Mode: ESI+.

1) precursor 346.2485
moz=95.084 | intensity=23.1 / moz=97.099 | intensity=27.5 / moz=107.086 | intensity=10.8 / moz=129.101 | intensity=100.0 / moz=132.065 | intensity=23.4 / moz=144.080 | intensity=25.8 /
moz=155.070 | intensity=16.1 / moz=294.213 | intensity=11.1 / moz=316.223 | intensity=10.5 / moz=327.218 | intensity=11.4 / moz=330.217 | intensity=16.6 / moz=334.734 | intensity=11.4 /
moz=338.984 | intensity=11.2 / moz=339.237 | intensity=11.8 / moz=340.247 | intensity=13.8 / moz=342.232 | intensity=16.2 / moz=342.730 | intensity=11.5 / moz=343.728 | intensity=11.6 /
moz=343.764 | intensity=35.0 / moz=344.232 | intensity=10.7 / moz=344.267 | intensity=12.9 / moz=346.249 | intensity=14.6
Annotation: Fragments with one fitting formula: 107.086 C8H11+, 97.099 C7H13+. RT 386 s.

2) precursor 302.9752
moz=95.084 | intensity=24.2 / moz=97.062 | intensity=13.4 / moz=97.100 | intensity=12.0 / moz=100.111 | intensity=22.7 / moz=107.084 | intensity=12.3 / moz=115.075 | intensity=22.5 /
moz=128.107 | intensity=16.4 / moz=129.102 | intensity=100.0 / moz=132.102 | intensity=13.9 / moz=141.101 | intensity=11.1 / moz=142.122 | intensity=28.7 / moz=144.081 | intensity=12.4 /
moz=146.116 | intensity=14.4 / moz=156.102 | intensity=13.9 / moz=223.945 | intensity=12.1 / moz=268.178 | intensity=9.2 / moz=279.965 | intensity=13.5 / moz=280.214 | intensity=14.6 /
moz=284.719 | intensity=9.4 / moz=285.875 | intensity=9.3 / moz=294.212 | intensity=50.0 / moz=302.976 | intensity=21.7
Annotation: Fragments with one fitting formula: 100.111 C6H14N+, 97.100 C7H13+. RT 390 s.

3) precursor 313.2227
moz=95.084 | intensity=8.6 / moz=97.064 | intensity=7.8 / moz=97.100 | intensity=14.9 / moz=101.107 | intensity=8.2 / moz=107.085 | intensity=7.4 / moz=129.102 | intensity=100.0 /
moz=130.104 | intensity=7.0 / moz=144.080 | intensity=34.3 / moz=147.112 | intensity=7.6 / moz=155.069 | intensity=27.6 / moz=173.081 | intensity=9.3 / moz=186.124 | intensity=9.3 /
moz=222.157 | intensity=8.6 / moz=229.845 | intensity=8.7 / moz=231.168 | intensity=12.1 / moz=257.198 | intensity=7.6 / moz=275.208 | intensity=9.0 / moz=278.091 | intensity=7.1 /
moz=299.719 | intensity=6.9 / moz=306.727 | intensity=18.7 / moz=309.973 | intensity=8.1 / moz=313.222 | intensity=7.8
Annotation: Tentative formulas, best first: C15H29N4O3+ (score 0.10, explains 75%). Fragments with one fitting formula: 101.107 C5H13N2+, 97.100 C7H13+. RT 390 s.

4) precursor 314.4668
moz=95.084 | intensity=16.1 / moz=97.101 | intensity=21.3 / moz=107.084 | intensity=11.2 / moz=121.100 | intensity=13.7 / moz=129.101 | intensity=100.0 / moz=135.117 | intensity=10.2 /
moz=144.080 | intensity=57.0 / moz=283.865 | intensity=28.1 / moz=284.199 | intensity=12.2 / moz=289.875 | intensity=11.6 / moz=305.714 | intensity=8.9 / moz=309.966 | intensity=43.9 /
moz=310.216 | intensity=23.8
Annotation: Fragments with one fitting formula: 97.101 C7H13+. RT 396 s.

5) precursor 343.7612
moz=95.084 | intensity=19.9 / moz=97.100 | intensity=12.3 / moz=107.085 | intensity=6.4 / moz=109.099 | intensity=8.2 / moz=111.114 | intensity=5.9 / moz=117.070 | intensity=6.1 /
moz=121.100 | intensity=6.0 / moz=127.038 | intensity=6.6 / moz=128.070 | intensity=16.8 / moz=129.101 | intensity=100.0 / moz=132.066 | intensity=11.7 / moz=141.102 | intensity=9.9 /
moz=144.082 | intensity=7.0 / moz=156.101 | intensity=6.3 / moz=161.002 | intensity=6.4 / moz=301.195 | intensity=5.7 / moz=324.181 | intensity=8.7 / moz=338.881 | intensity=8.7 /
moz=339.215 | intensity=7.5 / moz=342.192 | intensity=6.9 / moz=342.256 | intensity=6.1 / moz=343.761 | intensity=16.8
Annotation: Fragments with one fitting formula: 111.114 C8H15+, 97.100 C7H13+. RT 397 s.

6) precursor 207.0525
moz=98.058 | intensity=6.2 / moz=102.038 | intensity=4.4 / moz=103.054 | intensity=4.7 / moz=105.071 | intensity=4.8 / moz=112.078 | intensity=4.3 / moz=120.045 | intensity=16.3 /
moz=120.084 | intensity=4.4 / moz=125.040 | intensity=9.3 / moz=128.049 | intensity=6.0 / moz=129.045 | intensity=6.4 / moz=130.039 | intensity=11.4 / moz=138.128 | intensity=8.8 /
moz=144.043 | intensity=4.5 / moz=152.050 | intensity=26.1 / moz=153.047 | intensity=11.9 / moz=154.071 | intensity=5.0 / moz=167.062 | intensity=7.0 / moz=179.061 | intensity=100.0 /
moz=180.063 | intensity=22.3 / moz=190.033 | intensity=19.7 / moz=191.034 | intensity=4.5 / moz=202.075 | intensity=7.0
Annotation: Ion formula probably C13H7N2O+. RT 400 s.
Fragment ions: m/z 152.050 C11H6N+ loss of C2HNO; m/z 179.061 C12H7N2+ loss of CO
Candidates for C13H8N2O2 [M+H-H2O]+, with the chance of each: phenazine-1-carboxylic acid, O=C(O)c1cccc2nc3ccccc3nc12: 30%; other: 70%

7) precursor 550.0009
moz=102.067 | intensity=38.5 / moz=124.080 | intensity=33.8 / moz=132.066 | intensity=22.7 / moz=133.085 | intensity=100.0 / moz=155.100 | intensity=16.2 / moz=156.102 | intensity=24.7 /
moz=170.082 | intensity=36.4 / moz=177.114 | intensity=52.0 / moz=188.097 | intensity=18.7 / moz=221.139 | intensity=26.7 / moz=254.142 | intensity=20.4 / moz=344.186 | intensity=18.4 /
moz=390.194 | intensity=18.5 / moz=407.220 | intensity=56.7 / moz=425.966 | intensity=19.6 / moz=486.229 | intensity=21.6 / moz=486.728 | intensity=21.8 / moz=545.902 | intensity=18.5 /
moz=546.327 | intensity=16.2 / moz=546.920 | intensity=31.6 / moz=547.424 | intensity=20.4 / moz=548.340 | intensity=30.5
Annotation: Fragments with one fitting formula: 156.102 C8H14NO2+. RT 403 s.

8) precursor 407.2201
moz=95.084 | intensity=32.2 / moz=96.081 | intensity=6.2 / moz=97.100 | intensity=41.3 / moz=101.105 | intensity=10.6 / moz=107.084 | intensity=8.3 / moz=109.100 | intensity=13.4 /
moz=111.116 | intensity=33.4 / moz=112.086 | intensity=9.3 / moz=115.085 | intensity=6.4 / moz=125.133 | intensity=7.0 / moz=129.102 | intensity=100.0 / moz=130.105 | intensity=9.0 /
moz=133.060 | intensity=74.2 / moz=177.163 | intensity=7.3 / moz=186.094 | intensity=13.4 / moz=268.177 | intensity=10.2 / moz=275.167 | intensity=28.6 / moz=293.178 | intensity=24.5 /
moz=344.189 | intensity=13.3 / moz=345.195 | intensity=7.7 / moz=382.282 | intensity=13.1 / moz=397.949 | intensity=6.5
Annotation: Tentative formulas, best first: C18H35N2O6S+ (score 0.13, explains 90%). Fragments with one fitting formula: 125.133 C9H17+, 115.085 C5H11N2O+, 111.116 C8H15+, 101.105 C5H13N2+, 97.100 C7H13+, 96.081 C6H10N+. RT 405 s.

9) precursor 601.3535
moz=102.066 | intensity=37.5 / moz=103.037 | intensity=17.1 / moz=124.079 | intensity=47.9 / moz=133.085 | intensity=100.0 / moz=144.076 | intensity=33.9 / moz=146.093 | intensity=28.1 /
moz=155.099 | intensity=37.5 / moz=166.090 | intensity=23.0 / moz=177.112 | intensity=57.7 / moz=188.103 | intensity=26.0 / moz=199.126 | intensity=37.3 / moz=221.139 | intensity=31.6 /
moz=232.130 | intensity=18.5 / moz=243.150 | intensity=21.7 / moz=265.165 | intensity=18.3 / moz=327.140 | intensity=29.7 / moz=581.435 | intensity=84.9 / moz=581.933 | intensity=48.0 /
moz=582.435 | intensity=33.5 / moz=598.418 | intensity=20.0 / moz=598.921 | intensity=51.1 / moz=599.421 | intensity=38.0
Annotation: Fragments with one fitting formula: 103.037 C4H7O3+. RT 407 s.

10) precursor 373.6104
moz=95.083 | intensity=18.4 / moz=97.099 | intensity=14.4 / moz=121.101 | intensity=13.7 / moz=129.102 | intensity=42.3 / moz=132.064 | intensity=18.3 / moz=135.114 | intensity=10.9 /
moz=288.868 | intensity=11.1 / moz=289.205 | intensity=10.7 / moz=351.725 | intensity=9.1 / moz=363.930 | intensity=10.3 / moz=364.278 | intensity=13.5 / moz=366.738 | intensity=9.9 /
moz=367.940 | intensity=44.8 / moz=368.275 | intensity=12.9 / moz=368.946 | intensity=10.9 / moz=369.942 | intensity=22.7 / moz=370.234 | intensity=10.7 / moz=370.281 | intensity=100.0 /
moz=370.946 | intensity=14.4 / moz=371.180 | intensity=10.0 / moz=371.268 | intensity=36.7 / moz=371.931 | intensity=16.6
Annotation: Fragments with one fitting formula: 132.064 C5H10NO3+, 121.101 C9H13+, 97.099 C7H13+. RT 408 s.

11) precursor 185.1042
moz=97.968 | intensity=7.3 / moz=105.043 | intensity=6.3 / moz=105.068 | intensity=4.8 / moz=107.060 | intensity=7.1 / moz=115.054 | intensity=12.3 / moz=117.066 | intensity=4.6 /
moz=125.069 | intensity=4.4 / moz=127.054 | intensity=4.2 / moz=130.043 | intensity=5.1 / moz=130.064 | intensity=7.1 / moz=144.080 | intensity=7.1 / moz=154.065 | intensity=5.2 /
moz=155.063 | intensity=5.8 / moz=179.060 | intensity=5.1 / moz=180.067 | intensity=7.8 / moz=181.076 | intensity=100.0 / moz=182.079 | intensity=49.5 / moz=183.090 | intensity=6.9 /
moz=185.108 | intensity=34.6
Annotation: Composition C12H13N2+; not identified further. This scan alone may not settle the call. Much of the strong signal is not assigned to this ion. RT 408 s.

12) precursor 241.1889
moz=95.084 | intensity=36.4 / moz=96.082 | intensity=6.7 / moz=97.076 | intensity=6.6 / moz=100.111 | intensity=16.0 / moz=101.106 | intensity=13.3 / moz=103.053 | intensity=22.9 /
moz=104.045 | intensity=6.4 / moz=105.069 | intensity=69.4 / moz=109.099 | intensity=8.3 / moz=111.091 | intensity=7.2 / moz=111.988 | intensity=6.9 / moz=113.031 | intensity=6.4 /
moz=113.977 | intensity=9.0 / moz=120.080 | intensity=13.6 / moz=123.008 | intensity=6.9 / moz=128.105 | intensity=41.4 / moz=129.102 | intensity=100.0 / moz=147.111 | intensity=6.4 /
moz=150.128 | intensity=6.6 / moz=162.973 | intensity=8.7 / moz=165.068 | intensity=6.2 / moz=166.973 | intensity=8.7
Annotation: Tentative formulas, best first: C13H25N2O2+ (score 0.40, explains 76%). Fragments with one fitting formula: 150.128 C10H16N+, 101.106 C5H13N2+, 100.111 C6H14N+, 97.076 C5H9N2+. RT 410 s.

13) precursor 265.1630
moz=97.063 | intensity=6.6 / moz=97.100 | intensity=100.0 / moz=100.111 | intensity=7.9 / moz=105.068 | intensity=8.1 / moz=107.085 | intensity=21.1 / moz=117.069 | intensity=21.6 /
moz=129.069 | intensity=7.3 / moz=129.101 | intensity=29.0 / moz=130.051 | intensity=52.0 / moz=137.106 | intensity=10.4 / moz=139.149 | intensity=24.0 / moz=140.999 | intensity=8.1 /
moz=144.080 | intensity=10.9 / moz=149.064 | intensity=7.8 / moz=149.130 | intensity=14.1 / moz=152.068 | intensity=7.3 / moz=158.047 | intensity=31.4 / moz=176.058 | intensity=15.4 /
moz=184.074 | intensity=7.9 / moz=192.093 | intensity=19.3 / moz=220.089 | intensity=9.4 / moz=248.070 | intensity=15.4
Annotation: Tentative formulas, best first: C13H21N4O2+ (score 0.13, explains 73%). Fragments with one fitting formula: 139.149 C10H19+, 100.111 C6H14N+, 97.100 C7H13+. RT 419 s.

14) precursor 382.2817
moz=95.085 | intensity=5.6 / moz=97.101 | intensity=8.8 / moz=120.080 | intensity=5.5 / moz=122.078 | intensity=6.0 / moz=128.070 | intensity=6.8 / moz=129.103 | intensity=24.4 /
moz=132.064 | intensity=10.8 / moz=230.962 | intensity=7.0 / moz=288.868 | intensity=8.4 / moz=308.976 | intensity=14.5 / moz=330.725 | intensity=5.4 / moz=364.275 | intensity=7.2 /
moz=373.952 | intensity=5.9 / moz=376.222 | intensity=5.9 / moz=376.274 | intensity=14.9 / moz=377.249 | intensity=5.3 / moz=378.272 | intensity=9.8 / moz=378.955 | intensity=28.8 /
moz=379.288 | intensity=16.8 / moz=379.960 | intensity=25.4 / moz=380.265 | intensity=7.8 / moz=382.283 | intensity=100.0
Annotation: Fragments with one fitting formula: 132.064 C5H10NO3+, 122.078 C4H12NO3+, 97.101 C7H13+. RT 420 s.

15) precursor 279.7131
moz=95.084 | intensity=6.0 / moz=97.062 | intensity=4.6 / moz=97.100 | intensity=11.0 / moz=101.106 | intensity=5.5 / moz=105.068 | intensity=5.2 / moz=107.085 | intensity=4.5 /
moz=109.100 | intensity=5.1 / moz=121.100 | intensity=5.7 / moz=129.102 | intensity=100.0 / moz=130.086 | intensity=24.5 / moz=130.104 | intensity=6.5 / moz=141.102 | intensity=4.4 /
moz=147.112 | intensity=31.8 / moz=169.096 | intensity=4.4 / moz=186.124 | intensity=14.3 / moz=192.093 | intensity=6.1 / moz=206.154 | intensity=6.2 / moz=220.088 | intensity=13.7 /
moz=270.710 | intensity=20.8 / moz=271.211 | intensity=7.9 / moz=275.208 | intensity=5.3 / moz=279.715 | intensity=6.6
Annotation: Unknown. RT 431 s.

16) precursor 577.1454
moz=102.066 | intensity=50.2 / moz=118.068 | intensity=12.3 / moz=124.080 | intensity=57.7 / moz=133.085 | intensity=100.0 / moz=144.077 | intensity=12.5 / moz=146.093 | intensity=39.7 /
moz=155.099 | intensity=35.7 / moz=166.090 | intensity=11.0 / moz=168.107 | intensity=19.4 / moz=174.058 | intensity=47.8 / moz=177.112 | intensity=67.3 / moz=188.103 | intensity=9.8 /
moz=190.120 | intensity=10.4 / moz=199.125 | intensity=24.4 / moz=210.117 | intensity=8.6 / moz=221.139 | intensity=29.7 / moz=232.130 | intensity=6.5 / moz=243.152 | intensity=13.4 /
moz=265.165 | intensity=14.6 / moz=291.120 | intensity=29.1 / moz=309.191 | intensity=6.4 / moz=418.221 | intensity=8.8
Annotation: Tentative formulas, best first: C30H24F3N4O3S+ (score 0.12, explains 97%). RT 438 s.

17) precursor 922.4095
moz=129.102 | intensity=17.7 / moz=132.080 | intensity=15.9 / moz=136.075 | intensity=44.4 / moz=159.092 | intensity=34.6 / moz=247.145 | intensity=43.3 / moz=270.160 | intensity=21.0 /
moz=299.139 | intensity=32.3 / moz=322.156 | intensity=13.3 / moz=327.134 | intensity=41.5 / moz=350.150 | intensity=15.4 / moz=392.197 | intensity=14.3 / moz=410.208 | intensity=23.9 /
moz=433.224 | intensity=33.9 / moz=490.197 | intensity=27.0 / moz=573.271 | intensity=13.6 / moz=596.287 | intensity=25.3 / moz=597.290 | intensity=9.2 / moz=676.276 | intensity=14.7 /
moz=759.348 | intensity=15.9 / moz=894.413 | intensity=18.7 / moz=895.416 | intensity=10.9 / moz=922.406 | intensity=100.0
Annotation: Ion formula probably C52H56N7O9+. RT 453 s.
Fragment ions: m/z 132.080 C9H10N+; m/z 136.075 C8H10NO+; m/z 159.092 C10H11N2+; m/z 270.160 C16H20N3O+; m/z 894.413 C51H56N7O8+ loss of CO; m/z 922.406 C52H56N7O9+ (precursor)

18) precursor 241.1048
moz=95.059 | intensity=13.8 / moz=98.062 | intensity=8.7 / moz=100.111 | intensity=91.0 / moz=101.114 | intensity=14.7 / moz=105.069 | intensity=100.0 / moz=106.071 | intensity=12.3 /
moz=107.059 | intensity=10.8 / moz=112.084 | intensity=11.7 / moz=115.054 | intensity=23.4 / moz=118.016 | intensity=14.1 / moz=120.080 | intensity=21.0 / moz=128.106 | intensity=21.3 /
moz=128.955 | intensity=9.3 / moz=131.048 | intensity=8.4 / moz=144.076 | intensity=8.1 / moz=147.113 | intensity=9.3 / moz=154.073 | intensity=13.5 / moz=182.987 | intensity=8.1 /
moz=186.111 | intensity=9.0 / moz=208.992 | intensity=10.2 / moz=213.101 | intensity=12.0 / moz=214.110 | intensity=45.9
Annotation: No confident match or formula. RT 457 s.

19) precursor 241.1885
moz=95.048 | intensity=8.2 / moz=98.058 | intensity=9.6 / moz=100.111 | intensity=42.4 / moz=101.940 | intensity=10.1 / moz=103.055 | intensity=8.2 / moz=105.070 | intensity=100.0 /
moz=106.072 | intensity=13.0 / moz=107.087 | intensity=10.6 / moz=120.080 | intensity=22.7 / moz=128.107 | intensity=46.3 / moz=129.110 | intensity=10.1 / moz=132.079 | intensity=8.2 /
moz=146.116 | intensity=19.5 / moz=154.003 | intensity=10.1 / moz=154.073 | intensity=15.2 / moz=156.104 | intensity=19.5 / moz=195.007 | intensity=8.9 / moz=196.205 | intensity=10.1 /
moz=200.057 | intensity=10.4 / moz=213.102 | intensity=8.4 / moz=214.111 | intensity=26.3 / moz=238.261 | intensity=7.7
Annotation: Tentative formulas, best first: C13H25N2O2+ (score 0.24, explains 62%). Fragments with one fitting formula: 100.111 C6H14N+. RT 462 s.

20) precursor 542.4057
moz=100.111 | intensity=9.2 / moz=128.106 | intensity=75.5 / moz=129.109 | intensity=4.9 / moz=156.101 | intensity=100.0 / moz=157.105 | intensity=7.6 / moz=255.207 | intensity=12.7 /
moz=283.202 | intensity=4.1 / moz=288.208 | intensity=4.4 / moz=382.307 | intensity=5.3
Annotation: Tentative formulas, best first: C30H56NO7+ (score 0.10, explains 85%). Fragments with one fitting formula: 100.111 C6H14N+. RT 463 s.

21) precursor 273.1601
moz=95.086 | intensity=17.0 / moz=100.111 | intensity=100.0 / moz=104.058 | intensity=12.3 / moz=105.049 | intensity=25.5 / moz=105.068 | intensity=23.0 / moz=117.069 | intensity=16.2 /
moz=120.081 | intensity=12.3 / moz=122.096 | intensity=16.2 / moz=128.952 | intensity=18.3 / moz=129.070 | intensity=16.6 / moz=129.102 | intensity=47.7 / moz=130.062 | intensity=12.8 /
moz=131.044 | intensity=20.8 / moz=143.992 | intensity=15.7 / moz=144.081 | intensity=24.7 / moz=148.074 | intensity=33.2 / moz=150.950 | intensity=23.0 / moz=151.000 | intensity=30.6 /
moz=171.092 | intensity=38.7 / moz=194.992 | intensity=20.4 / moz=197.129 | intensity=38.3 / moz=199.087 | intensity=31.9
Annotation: Tentative formulas, best first: C13H25N2O2S+ (score 0.09, explains 67%). Fragments with one fitting formula: 122.096 C8H12N+, 100.111 C6H14N+, 95.086 C7H11+. RT 467 s.

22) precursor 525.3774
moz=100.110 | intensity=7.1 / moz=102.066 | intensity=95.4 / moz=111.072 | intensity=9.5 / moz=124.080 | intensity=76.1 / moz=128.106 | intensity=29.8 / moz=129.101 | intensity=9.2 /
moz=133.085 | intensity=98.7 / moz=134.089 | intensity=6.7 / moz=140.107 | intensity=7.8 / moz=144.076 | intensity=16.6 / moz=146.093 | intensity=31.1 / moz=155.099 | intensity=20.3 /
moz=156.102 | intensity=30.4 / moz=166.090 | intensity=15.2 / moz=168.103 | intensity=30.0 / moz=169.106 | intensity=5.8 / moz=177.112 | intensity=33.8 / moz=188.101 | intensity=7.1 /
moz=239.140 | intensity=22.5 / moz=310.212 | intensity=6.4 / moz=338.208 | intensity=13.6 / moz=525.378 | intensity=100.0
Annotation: Tentatively CNC(CC(C)C)C(=O)N(C)C(CC(C)C)C(=O)N(C)C(CC(C)C)C(=O)NCCc1ccccc1 or a related isomer (C29H50N4O3, [M+Na]+). This ion alone may not settle the call. RT 471 s.
Fragment ions: m/z 100.110 C6H14N+; m/z 102.066 C3H8N3O+; m/z 128.106 C7H14NO+; m/z 140.107 C8H14NO+; m/z 156.102 C8H14NO2+; m/z 338.208 C20H29NNaO2+; m/z 525.378 C29H50N4NaO3+ (precursor)

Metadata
Source: Photorhabdus or Xenorhabdus
MS platform: impact
Preparation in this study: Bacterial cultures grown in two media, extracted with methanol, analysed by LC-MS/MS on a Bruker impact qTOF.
Material: bacterial culture extract
Extract: methanol
Method: Bruker impact qTOF LC-MS/MS
Dataset: PhotoXeno Thai screen
